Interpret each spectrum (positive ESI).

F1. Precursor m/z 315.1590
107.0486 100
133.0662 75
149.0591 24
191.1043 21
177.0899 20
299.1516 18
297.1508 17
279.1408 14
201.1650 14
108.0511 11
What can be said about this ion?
Ion C19H23O4+, likely [M+H]+ of C19H22O4; structure open. It comes off at 3.1 min.

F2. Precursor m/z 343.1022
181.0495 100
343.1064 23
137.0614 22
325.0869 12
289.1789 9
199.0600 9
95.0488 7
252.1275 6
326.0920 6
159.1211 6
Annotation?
Losses from the precursor: C6H10O5 to 181.0495. Ion C15H19O9+, likely [M+H]+ of C15H18O9; structure open. Confidence 0.79. It comes off at 3.1 min.

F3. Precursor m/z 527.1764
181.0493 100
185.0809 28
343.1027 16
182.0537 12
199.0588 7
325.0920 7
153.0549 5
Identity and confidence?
Tentatively COc1cc(C(=O)OCC2OC(Oc3cc(OC)c(OC)c(OC)c3)C(O)C(O)C2O)cc(OC)c1O or a related isomer (C24H30O13, [M+H]+). Likely class: Tannins. Confidence 0.53. It comes off at 3.1 min.
Ranked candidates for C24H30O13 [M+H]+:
  COc1cc(C(=O)OCC2OC(Oc3cc(OC)c(OC)c(OC)c3)C(O)C(O)C2O)cc(OC)c1O 12%
  COc1cc(OC)c(OC2OC(COC(=O)c3cc(OC)c(O)c(OC)c3)C(O)C(O)C2O)c(OC)c1 (in silico) 4%
  something else 84%

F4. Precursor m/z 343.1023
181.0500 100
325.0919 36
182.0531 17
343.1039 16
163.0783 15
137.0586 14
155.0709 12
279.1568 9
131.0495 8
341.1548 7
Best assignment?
Losses from the precursor: H2O to 325.0919, C6H10O5 to 181.0500. Best ion formula, uncertain: C15H19O9+. Confidence 0.84. It comes off at 3.1 min.

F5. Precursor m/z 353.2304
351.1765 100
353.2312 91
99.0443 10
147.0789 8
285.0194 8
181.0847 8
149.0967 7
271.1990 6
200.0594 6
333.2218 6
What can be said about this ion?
Best ion formula, uncertain: C20H33O5+. A better scan would help confirm this. It comes off at 3.1 min.

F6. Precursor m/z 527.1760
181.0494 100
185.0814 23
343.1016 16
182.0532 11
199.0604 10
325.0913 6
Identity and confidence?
Tentatively COc1cc(C(=O)OCC2OC(Oc3cc(OC)c(OC)c(OC)c3)C(O)C(O)C2O)cc(OC)c1O or a related isomer (C24H30O13, [M+H]+). Likely class: Tannins. Confidence 0.53. It comes off at 3.1 min.
Ranked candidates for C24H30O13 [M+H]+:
  COc1cc(C(=O)OCC2OC(Oc3cc(OC)c(OC)c(OC)c3)C(O)C(O)C2O)cc(OC)c1O 12%
  COc1cc(OC)c(OC2OC(COC(=O)c3cc(OC)c(O)c(OC)c3)C(O)C(O)C2O)c(OC)c1 (in silico) 4%
  something else 84%

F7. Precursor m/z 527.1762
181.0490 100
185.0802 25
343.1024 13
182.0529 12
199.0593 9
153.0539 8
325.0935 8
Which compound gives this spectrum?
Tentatively COc1cc(C(=O)OCC2OC(Oc3cc(OC)c(OC)c(OC)c3)C(O)C(O)C2O)cc(OC)c1O or a related isomer (C24H30O13, [M+H]+). Likely class: Tannins. Confidence 0.53. It comes off at 3.1 min.
Ranked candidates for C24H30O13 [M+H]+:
  COc1cc(C(=O)OCC2OC(Oc3cc(OC)c(OC)c(OC)c3)C(O)C(O)C2O)cc(OC)c1O 12%
  COc1cc(OC)c(OC2OC(COC(=O)c3cc(OC)c(O)c(OC)c3)C(O)C(O)C2O)c(OC)c1 (in silico) 4%
  something else 84%

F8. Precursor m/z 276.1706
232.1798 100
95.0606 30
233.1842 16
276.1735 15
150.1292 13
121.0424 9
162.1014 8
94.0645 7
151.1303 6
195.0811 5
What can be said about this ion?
Losses from the precursor: CO2 to 232.1798. Best ion formula, uncertain: C15H22N3O2+. A better scan would help confirm this. Confidence 0.72. It comes off at 3.1 min.

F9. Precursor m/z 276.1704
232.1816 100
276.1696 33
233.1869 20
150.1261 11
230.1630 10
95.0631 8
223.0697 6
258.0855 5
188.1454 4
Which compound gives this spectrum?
Best ion formula, uncertain: C15H22N3O2+. A better scan would help confirm this. It comes off at 3.1 min.

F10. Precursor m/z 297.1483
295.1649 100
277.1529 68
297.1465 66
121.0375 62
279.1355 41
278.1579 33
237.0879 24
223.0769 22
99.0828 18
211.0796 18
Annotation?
Best ion formula, uncertain: C19H21O3+. Some main peaks are unassigned, so the spectrum may be mixed. It comes off at 3.2 min.

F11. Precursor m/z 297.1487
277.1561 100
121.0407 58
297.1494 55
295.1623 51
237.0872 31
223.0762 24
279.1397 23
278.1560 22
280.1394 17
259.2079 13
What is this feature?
Best ion formula, uncertain: C19H21O3+. Some main peaks are unassigned, so the spectrum may be mixed. It comes off at 3.2 min.

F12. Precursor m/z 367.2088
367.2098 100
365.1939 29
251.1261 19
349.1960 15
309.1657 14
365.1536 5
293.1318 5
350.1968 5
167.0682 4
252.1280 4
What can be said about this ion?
Best ion formula, uncertain: C18H32NaO6+. It comes off at 3.2 min.

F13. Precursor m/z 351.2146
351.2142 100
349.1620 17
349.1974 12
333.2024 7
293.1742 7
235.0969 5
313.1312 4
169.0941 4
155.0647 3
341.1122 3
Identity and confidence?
Losses from the precursor: H2O to 333.2024. Best ion formula, uncertain: C20H31O5+. A better scan would help confirm this. It comes off at 3.2 min.

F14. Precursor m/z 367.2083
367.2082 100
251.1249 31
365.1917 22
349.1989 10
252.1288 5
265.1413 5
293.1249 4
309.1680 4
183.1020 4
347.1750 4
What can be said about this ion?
Ion C18H32NaO6+, likely [M+Na]+ of C18H32O6; structure open. A better scan would help confirm this. Confidence 0.89. It comes off at 3.2 min.

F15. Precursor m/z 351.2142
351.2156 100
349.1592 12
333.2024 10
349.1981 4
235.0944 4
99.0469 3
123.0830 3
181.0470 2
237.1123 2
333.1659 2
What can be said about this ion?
Losses from the precursor: H2O to 333.2024. No formula scored well. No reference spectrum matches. It comes off at 3.2 min.

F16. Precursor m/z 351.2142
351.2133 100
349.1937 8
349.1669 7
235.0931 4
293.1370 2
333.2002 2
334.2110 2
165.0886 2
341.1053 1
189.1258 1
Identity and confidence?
Best ion formula, uncertain: C18H32NaO5+. The call may need more than this one scan. It comes off at 3.2 min.

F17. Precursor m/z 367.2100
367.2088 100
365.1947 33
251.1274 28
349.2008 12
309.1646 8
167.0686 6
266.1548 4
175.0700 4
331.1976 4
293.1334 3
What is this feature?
The ion is C18H32NaO6+. A better scan would help confirm this. It comes off at 3.2 min.

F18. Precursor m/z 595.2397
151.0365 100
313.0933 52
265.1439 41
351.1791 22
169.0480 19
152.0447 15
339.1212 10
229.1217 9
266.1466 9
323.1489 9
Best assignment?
The ion is C29H39O13+. A better scan would help confirm this. It comes off at 3.2 min.

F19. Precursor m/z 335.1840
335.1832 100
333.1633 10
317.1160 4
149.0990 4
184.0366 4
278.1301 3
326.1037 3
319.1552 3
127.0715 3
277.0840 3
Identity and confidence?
Best ion formula, uncertain: C17H28NaO5+. A better scan would help confirm this. It comes off at 3.2 min.

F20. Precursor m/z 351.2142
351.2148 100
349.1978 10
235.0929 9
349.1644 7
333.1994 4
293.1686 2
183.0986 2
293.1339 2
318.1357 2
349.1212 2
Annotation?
Best ion formula, uncertain: C18H32NaO5+. The call may need more than this one scan. It comes off at 3.2 min.

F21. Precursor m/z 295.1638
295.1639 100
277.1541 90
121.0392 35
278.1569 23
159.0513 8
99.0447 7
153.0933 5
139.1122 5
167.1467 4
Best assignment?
Ion C15H23N2O4+, likely [M+H]+ of C15H22N2O4; structure open. A better scan would help confirm this. Confidence 0.77. It comes off at 3.2 min.

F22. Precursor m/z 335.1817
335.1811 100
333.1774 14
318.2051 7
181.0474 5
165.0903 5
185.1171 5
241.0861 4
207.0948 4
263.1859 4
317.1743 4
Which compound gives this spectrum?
No formula scored well. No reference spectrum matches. It comes off at 3.3 min.

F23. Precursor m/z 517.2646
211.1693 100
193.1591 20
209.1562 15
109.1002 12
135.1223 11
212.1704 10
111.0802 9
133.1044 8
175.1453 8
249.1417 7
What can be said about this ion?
Losses from the precursor: C12H20O10 to 193.1591. Ion C25H41O11+, likely [M+H]+ of C25H40O11; structure open. Likely class: Fatty Acyls. Confidence 0.81. It comes off at 3.3 min.

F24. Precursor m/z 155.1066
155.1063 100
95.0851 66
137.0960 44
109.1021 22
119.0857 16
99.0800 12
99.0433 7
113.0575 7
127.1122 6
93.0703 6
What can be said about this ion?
Losses from the precursor: H2O to 137.0960, 2 H2O to 119.0857, CH2O2 to 109.1021, C2H4O2 to 95.0851. Ion C9H15O2+, likely [M+H]+ of C9H14O2; structure open. Confidence 0.90. It comes off at 3.4 min.
Ranked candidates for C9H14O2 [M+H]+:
  5-pent-1-enyloxolan-2-one, CCCC=CC1CCC(=O)O1 14%
  5-(3-methylbut-1-enyl)oxolan-2-one, CC(C)C=CC1CCC(=O)O1 4%
  something else 82%

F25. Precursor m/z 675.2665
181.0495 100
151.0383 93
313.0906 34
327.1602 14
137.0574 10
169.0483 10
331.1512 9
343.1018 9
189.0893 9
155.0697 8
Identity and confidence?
Tentatively COc1cc(CC(CO)C(CO)Cc2ccc(OC3OC(COC(=O)c4ccc(O)c(OC)c4)C(O)C(O)C3O)c(OC)c2)ccc1O or a related isomer (C34H42O14, [M+H]+). Likely class: Lignan glycosides. Confidence 0.55. It comes off at 3.4 min.
Ranked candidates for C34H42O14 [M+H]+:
  COc1cc(CC(CO)C(CO)Cc2ccc(OC3OC(COC(=O)c4ccc(O)c(OC)c4)C(O)C(O)C3O)c(OC)c2)ccc1O 55%
  something else 45%

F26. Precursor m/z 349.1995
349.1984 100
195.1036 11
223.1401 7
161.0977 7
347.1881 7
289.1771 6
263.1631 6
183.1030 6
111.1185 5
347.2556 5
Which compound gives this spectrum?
Losses from the precursor: C2H4O2 to 289.1771. Best ion formula, uncertain: C20H29O5+. A better scan would help confirm this. It comes off at 3.4 min.

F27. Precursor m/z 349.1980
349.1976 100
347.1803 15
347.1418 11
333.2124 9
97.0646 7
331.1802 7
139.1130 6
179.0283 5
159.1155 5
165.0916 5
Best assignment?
Fragments with one fitting formula: 97.0646 C6H9O+. No formula scored well. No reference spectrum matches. It comes off at 3.4 min.

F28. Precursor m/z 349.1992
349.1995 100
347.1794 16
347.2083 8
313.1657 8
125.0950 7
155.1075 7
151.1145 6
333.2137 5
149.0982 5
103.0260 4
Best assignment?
Best ion formula, uncertain: C20H29O5+. A better scan would help confirm this. It comes off at 3.4 min.

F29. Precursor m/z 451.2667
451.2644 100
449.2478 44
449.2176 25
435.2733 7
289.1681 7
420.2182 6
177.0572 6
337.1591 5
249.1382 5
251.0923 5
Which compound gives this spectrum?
Best ion formula, uncertain: C23H40NaO7+. It comes off at 3.4 min.

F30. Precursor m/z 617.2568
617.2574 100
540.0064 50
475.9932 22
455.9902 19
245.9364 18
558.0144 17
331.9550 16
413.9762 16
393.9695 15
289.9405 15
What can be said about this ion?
Best ion formula, uncertain: C30H42NaO12+. A better scan would help confirm this. Some main peaks are unassigned, so the spectrum may be mixed. It comes off at 3.5 min.
